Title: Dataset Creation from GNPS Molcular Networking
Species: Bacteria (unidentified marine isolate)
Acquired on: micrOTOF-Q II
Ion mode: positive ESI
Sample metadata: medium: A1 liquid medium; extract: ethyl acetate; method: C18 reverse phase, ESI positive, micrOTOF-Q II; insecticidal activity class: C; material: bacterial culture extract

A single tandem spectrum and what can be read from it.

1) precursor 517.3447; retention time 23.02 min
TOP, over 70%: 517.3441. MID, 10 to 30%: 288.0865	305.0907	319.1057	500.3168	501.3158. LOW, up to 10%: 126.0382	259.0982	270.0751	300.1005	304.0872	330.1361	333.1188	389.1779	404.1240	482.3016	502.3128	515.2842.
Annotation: Losses from the precursor: NH3 to 500.3168, H2O + NH3 to 482.3016.
